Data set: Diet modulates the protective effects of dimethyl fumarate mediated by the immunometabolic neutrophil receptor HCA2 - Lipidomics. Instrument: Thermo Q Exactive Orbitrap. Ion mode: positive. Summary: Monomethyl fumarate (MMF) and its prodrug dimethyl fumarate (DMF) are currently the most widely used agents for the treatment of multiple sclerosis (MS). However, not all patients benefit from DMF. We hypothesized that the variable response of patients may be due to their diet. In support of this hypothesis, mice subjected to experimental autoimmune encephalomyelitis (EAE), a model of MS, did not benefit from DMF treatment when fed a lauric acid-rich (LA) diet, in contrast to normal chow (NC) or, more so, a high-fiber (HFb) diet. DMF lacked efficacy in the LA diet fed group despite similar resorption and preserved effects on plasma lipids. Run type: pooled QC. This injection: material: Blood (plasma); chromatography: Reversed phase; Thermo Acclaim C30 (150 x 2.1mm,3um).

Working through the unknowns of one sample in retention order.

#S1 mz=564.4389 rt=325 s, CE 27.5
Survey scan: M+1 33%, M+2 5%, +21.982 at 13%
86.097 (5.4%) (C5H12N+); 91.951 (8.1%); 104.107 (100.0%) (C5H14NO+); 184.074 (13.5%) (C5H15NO4P+); 221.967 (2.1%); 463.293 (2.1%); 564.442 (11.2%) (C30H63NO6P+ (precursor)).
Assignment: Likely formula C30H62NO6P ([M+H]+, ion C30H63NO6P+). Likely class: Glycerophospholipids.

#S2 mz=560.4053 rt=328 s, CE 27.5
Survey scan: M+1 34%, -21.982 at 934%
86.097 (22.7%) (C5H12N+); 89.961 (7.0%); 91.950 (35.4%); 104.107 (54.5%) (C5H14NO+); 401.285 (8.3%); 501.334 (100.0%) (C25H51NaO6P+ (C3H9N lost)); 508.093 (8.9%); 508.164 (10.1%); 511.943 (8.7%).
Assignment: Likely the lipid LPC O-20:0 (C28H60NO6P, [M+Na]+).

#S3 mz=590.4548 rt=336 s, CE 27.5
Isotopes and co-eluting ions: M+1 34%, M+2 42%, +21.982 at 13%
91.950 (9.7%); 104.107 (100.0%) (C5H14NO+); 184.074 (11.8%) (C5H15NO4P+); 394.734 (5.7%); 495.480 (5.6%) (C32H63O3+ (H2NO3P lost)); 590.458 (14.1%) (C32H65NO6P+ (precursor)).
Assignment: A weak lead: LPC O-24:2, C32H64NO6P, [M+H]+.

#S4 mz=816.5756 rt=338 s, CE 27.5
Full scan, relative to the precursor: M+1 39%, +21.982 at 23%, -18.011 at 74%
87.045 (5.9%) (C4H7O2+); 89.060 (24.3%); 91.948 (6.7%); 91.954 (11.8%); 133.086 (7.0%); 184.074 (100.0%) (C5H15NO4P+); 309.281 (7.8%) (C20H37O2+); 508.083 (6.4%); 508.162 (6.4%); 619.703 (4.6%).
Assignment: Ion formula probably C44H83NO10P+. This ion alone may not settle the call.

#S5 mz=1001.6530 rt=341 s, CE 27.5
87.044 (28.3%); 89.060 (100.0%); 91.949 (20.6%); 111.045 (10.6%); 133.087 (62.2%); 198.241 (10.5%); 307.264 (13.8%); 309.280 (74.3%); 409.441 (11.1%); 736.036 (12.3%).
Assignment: By mass alone: 89.060 C4H9O2+, 87.044 C4H7O2+. The spectrum may be mixed.

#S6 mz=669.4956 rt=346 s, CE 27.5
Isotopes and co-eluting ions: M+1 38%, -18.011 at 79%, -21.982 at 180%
54.048 (4.9%); 86.097 (27.8%) (C5H12N+); 91.952 (3.4%); 146.982 (24.5%) (C2H5NaO4P+); 446.436 (2.9%); 464.449 (2.9%); 486.430 (100.0%); 610.424 (34.2%) (C32H62NNaO6P+ (C3H9N lost)); 669.492 (2.6%) (C35H71N2NaO6P+ (precursor)).
Assignment: A weak lead: SM 30:1;O2, C35H71N2O6P, [M+Na]+.

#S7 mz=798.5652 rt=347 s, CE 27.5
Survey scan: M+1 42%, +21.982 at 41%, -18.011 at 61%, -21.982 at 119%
86.097 (10.5%) (C5H12N+); 89.060 (8.2%); 91.951 (22.9%); 146.982 (9.0%); 184.074 (100.0%) (C5H15NO4P+); 309.281 (5.8%) (C20H37O2+); 486.980 (5.8%); 508.067 (6.8%); 554.293 (5.9%); 615.497 (21.2%) (C39H67O5+ (C5H14NO4P lost)).
Assignment: Likely the lipid PC 36:4;O (C44H80NO9P, [M+H]+).

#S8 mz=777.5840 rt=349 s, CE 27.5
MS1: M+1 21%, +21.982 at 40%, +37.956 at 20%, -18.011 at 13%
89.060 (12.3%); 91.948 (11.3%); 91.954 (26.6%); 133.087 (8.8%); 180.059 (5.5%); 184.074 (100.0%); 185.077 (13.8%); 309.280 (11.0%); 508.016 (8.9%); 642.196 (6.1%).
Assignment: A weak lead: PC 34:1;O, C42H82NO9P, [M+H]+. The selected precursor is its M+1 isotope peak.

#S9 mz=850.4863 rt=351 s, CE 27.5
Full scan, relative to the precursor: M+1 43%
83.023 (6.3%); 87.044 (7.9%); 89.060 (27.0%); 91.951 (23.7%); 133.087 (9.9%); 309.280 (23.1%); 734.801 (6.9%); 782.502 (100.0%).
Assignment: By mass alone: 89.060 C4H9O2+, 87.044 C4H7O2+.

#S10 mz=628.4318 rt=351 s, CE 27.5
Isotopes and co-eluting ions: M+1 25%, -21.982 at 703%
86.097 (12.1%) (C5H12N+); 91.950 (23.1%); 104.107 (100.0%) (C5H14NO+); 146.983 (21.2%) (C2H5NaO4P+); 284.351 (4.8%); 423.383 (5.9%); 462.826 (5.8%); 569.360 (89.3%) (C29H55NaO7P+ (C3H9N lost)).
Assignment: Likely the lipid LPC 24:1 (C32H64NO7P, [M+Na]+).

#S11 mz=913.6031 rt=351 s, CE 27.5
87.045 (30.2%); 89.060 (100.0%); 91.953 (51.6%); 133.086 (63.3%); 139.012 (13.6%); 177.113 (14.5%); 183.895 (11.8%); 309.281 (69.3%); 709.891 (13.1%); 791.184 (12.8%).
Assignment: By mass alone: 89.060 C4H9O2+, 87.045 C4H7O2+. The spectrum may be mixed.

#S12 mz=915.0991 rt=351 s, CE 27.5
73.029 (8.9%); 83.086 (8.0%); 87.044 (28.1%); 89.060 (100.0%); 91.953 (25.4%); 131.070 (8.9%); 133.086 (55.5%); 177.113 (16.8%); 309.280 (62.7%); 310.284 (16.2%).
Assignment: By mass alone: 89.060 C4H9O2+, 87.044 C4H7O2+, 83.086 C6H11+, 73.029 C3H5O2+. The spectrum may be mixed.

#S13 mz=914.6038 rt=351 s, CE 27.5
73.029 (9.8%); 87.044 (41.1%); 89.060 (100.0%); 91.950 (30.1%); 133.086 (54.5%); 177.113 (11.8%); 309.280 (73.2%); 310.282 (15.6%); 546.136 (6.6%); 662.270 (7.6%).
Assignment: By mass alone: 89.060 C4H9O2+, 87.044 C4H7O2+, 73.029 C3H5O2+. The spectrum may be mixed.

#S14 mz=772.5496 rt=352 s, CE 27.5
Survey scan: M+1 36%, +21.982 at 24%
86.097 (5.0%) (C5H12N+); 89.060 (15.2%); 91.950 (17.5%); 133.086 (7.6%); 141.007 (5.5%); 184.074 (100.0%) (C5H15NO4P+); 195.174 (7.3%) (C13H23O+); 282.096 (5.4%); 365.864 (5.2%).
Assignment: Likely the lipid PC 34:3;O (C42H78NO9P, [M+H]+). This scan alone may not settle the call.

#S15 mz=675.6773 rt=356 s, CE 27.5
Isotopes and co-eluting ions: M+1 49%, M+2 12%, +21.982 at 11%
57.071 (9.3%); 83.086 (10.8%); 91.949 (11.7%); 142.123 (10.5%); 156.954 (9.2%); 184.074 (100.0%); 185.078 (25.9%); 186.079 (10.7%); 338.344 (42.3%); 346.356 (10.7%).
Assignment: By mass alone: 83.086 C6H11+, 57.071 C4H9+.

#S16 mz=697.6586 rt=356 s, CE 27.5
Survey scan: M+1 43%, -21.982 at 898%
91.952 (41.0%); 166.083 (12.4%); 352.420 (15.1%); 360.324 (100.0%) (C22H43NNaO+); 445.451 (14.7%); 516.816 (12.0%); 543.961 (14.3%).
Assignment: Ion formula probably C44H86N2NaO2+. This ion alone may not settle the call.

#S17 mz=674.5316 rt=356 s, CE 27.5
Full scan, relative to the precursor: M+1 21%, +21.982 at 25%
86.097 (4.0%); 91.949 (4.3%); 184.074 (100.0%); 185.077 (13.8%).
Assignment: [M+H]+ of SM 32:2;O2, C37H73N2O6P. The selected precursor is its M+1 isotope peak.

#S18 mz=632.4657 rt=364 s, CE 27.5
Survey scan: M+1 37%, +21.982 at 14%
91.952 (19.2%); 104.107 (70.5%) (C5H14NO+); 184.074 (100.0%) (C5H15NO4P+); 313.760 (6.1%); 326.863 (5.8%); 593.012 (6.6%); 632.462 (8.0%) (C34H67NO7P+ (precursor)).
Assignment: Likely formula C34H66NO7P ([M+H]+, ion C34H67NO7P+). Likely class: Glycerophospholipids.

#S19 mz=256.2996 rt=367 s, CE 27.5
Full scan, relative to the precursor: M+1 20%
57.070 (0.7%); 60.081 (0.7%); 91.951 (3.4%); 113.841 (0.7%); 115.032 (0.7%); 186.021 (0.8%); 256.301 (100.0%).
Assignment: Ion formula probably C17H38N+.

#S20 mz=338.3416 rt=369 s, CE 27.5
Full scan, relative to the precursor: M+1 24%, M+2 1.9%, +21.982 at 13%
57.070 (40.0%) (C4H9+); 71.086 (33.6%) (C5H11+); 83.086 (39.8%) (C6H11+); 91.953 (43.1%); 95.086 (28.5%) (C7H11+); 97.102 (48.1%) (C7H13+); 111.117 (30.0%) (C8H15+); 303.305 (45.4%) (C22H39+ (H2O + NH3 lost)); 321.318 (35.3%) (C22H41O+ (NH3 lost)); 338.343 (100.0%) (C22H44NO+ (precursor)).
Assignment: Likely the lipid FA 22:1 amide (C22H43NO, [M+H]+).

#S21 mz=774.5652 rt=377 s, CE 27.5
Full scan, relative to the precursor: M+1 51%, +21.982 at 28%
86.097 (4.4%) (C5H12N+); 87.044 (3.1%); 89.060 (8.6%); 91.950 (7.4%); 104.107 (2.0%); 133.087 (2.8%); 184.074 (100.0%) (C5H15NO4P+); 309.279 (5.5%) (C20H37O2+); 310.283 (2.4%).
Assignment: Ion formula probably C42H81NO9P+. Likely class: Glycerophospholipids.

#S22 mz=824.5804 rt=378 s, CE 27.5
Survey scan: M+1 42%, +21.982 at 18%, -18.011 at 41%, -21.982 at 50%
89.060 (9.3%); 91.951 (23.9%); 184.074 (100.0%) (C5H15NO4P+); 298.235 (6.0%); 777.195 (6.2%).
Assignment: Likely formula C46H82NO9P ([M+H]+, ion C46H83NO9P+).

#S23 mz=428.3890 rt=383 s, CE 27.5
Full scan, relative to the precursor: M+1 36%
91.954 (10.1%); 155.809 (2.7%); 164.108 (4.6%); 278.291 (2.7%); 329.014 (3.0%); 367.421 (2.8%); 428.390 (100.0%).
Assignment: Ion formula probably C29H50NO+. This ion alone may not settle the call.

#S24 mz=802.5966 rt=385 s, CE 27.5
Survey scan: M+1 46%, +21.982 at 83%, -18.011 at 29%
55.955 (2.1%); 86.097 (3.3%); 91.947 (5.6%); 91.953 (10.1%); 157.063 (2.5%); 181.892 (2.8%); 184.074 (100.0%) (C5H15NO4P+); 306.665 (2.9%); 400.962 (3.5%).
Assignment: Likely the lipid PC 36:2;O (C44H84NO9P, [M+H]+). This scan alone may not settle the call.

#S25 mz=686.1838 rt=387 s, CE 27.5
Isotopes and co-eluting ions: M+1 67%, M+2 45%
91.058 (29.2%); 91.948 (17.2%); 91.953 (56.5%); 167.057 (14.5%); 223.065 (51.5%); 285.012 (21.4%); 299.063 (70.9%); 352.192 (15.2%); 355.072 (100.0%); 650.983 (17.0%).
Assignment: Reads as siloxane background ion.

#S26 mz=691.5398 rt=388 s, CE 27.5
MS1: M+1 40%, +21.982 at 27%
86.097 (3.2%); 91.952 (4.5%); 184.074 (100.0%) (C5H15NO4P+).
Assignment: Likely formula C37H75N2O7P ([M+H]+, ion C37H76N2O7P+).

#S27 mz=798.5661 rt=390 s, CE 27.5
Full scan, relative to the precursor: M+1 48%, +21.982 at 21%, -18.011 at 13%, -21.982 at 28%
86.097 (3.9%); 91.948 (4.6%); 91.954 (7.3%); 184.074 (100.0%) (C5H15NO4P+); 530.060 (3.7%); 548.312 (3.3%); 566.597 (3.3%); 626.756 (3.7%); 663.082 (4.1%).
Assignment: Likely the lipid PC 36:4;O (C44H80NO9P, [M+H]+).

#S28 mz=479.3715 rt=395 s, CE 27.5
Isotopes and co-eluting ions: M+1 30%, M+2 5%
91.953 (1.8%); 173.108 (0.6%); 257.212 (3.0%) (C15H29O3+); 279.195 (1.5%) (C15H28NaO3+); 479.373 (100.0%) (C27H52NaO5+ (precursor)).
Assignment: Ion formula probably C27H52NaO5+.

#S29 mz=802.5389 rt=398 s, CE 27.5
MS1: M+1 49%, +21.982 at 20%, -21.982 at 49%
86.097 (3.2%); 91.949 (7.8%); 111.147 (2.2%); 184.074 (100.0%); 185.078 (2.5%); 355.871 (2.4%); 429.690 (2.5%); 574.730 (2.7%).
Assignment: Ion formula probably C44H78NNaO8P+. Likely class: Glycerophospholipids.

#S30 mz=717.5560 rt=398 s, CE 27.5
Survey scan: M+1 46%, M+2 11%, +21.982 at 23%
86.097 (3.8%); 104.107 (2.2%); 184.074 (100.0%) (C5H15NO4P+).
Assignment: Likely formula C39H77N2O7P ([M+H]+, ion C39H78N2O7P+).

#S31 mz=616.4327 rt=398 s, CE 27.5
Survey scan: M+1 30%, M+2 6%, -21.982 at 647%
51.046 (9.3%); 86.097 (14.2%) (C5H12N+); 91.948 (16.5%); 91.954 (20.7%); 96.102 (9.4%); 104.107 (100.0%) (C5H14NO+); 142.876 (9.8%); 146.983 (15.6%) (C2H5NaO4P+); 557.358 (79.2%) (C28H55NaO7P+ (C3H9N lost)).
Assignment: Ion formula probably C31H64NNaO7P+. Likely class: Glycerophospholipids.

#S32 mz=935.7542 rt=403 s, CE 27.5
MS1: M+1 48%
74.950 (25.5%); 87.044 (28.5%) (C4H7O2+); 89.060 (53.3%); 91.953 (63.4%); 133.087 (43.0%); 172.883 (27.6%); 309.281 (36.9%) (C20H37O2+); 479.371 (100.0%); 548.480 (30.4%).
Assignment: Ion formula probably C54H104NaO10+. This ion alone may not settle the call.

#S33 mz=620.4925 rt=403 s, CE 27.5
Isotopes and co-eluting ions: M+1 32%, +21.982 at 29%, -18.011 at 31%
91.952 (20.9%); 95.086 (6.3%) (C7H11+); 124.007 (23.7%) (C2H6NO3S+); 184.075 (12.4%) (C9H12O4+•); 252.270 (6.3%) (C17H34N+); 307.293 (6.7%); 334.242 (100.0%) (C17H36NO3S+); 352.252 (64.6%) (C17H38NO4S+); 584.473 (9.2%) (C34H66NO4S+ (2 H2O lost)); 602.481 (9.2%) (C34H68NO5S+ (H2O lost)).
Assignment: Likely formula C34H69NO6S ([M+H]+, ion C34H70NO6S+). Likely class: Fatty Acyls.
Candidates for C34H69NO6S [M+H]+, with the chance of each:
Sulfobacin A, CC(C)CCCCCCCCCCCC(O)CC(=O)NC(CS(=O)(=O)O)C(O)CCCCCCCCCCCC(C)C, p=0.30
CCCCCCCCCCCCCCCC(O)C(=O)NC(CS(=O)(=O)O)C(O)CCCCCCCCCCCCCC, p=0.22
none of these, p=0.48

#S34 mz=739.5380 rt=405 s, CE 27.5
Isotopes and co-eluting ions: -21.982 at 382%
86.097 (16.4%) (C5H12N+); 91.949 (23.6%); 91.955 (21.1%); 123.073 (10.9%); 148.941 (12.0%); 230.055 (11.8%) (C7H14NNaO4P+); 263.710 (11.4%); 454.114 (12.7%); 556.470 (100.0%); 680.463 (36.8%) (C36H68NNaO7P+ (C3H9N lost)).
Assignment: Likely the lipid SM 34:2;O3 (C39H77N2O7P, [M+Na]+).
